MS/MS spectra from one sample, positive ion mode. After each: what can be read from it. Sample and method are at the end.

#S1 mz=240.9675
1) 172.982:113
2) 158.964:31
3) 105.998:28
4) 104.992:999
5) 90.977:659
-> Probably not a sample metabolite as such: salt cluster ion, C4H5O6Na4+. It comes off at 9.3 min.

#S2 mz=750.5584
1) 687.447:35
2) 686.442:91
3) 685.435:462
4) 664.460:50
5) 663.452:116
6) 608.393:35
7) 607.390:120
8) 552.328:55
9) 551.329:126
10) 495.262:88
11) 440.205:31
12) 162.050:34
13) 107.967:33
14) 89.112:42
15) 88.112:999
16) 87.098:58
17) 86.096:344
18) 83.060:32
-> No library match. No confident formula. It comes off at 8.2 min.

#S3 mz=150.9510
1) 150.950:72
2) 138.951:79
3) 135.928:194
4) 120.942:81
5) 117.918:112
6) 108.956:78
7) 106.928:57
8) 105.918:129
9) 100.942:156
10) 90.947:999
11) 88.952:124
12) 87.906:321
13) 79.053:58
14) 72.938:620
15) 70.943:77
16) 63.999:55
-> Reads as inorganic or metal-containing ion. It comes off at 9.7 min.

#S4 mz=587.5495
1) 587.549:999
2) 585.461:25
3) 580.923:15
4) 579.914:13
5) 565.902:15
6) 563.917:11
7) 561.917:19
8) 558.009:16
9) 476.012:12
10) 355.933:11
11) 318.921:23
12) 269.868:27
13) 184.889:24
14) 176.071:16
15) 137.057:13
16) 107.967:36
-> Ion formula C36H72N2NaO2+; adduct and structure open. Another ion of the same compound would help confirm this. It comes off at 7.1 min.

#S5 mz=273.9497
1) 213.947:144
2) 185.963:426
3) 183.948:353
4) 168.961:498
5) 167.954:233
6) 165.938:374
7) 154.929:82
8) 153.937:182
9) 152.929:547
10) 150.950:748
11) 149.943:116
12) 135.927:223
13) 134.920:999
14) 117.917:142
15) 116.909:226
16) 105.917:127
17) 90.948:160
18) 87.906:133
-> Reads as inorganic or metal-containing ion. It comes off at 9.7 min.

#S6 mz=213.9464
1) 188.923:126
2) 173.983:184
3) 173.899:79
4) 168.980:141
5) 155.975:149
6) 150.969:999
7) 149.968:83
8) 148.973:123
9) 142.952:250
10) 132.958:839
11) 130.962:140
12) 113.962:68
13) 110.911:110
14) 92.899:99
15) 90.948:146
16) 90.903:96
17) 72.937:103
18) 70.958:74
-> Reads as inorganic or metal-containing ion. It comes off at 9.6 min.

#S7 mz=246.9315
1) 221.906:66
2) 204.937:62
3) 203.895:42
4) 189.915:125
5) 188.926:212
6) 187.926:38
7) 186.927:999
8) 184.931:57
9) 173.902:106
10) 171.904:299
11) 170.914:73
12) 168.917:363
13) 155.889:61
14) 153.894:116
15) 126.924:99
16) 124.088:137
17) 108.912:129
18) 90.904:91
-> Reads as inorganic or metal-containing ion. It comes off at 9.7 min.

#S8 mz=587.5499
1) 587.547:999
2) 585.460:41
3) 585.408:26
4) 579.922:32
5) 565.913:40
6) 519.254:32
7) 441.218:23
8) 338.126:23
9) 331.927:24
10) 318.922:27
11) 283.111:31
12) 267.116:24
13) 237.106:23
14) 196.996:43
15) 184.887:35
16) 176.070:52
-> Reads as inorganic or metal-containing ion. This scan alone may not settle the call. It comes off at 7.8 min.

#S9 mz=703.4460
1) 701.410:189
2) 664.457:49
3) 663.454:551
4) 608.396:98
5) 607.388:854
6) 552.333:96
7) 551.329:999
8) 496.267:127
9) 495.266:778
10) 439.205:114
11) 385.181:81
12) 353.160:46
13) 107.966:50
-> Tentative composition C42H65NaO5P+. It comes off at 8.4 min.

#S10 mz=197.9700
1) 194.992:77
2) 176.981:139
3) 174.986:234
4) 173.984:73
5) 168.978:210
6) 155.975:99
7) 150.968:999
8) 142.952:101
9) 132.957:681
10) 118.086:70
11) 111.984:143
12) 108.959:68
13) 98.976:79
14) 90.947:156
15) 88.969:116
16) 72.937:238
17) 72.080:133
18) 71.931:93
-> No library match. No confident formula. It comes off at 10.0 min.

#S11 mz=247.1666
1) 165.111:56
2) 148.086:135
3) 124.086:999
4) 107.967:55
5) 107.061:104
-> Tentative composition C12H19N6+. It comes off at 7.4 min.
Peaks: m/z 124.086 C6H10N3+ (C6H9N3 lost); m/z 107.061 C6H7N2+ (C6H12N4 lost)

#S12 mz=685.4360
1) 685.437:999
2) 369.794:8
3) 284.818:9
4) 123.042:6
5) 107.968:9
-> Reads as siloxane background ion. This scan alone may not settle the call. It comes off at 7.2 min.

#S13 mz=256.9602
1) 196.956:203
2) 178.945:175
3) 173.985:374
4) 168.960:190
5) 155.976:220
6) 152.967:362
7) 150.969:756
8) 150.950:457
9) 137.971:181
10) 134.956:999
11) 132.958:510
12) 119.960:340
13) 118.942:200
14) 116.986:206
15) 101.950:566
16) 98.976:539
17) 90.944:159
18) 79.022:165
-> Reads as inorganic or metal-containing ion. It comes off at 9.8 min.

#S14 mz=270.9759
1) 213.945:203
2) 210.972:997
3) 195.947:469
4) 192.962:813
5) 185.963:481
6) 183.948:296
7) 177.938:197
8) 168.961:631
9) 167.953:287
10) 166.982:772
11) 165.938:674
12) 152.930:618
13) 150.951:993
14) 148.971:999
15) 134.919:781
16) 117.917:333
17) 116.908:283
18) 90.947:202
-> Reads as inorganic or metal-containing ion. It comes off at 9.8 min.

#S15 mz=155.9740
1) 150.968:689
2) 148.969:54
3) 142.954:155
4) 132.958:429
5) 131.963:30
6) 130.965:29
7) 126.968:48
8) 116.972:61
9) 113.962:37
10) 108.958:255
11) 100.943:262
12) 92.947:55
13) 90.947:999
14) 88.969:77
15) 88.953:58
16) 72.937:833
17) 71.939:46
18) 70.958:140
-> Reads as inorganic or metal-containing ion. It comes off at 9.5 min.

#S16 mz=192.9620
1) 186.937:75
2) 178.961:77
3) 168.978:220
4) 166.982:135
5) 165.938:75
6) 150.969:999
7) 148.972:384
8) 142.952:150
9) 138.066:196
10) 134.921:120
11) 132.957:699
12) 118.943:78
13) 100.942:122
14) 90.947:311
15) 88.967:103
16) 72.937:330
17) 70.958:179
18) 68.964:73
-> Reads as inorganic or metal-containing ion. It comes off at 9.6 min.

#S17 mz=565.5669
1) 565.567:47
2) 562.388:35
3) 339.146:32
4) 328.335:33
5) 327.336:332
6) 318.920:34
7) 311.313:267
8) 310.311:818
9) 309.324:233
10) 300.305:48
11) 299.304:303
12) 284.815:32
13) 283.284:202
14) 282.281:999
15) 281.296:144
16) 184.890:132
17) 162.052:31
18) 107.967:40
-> [M+H]+ of C36H72N2O2; probably N-[2-(hexadecanoylamino)ethyl]octadecanamide, CCCCCCCCCCCCCCCCCC(=O)NCCNC(=O)CCCCCCCCCCCCCCC or a near isomer. Class: Fatty Acyls. It comes off at 7.1 min.
Chance of each structure for C36H72N2O2 [M+H]+: N-[2-(hexadecanoylamino)ethyl]octadecanamide, CCCCCCCCCCCCCCCCCC(=O)NCCNC(=O)CCCCCCCCCCCCCCC, p=0.73; not listed, p=0.27
Peaks: m/z 565.567 precursor; m/z 327.336 C20H43N2O+; m/z 310.311 C20H40NO+; m/z 299.304 C18H39N2O+; m/z 282.281 C18H36NO+; m/z 281.296 C18H37N2+

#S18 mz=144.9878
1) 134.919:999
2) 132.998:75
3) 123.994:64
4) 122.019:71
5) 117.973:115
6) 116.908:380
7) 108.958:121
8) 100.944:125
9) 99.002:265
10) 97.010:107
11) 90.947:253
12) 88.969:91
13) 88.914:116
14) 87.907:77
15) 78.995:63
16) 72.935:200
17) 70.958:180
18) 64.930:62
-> Reads as inorganic or metal-containing ion. It comes off at 9.8 min.

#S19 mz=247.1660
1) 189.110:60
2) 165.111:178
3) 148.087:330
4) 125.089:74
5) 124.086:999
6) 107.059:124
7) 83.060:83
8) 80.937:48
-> Tentative composition C12H19N6+. This scan alone may not settle the call. It comes off at 9.1 min.

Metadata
Instrument: impact HD
Study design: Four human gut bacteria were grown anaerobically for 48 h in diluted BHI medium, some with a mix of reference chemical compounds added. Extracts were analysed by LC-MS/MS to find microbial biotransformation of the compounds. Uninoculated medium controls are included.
Run type: pooled QC
Title: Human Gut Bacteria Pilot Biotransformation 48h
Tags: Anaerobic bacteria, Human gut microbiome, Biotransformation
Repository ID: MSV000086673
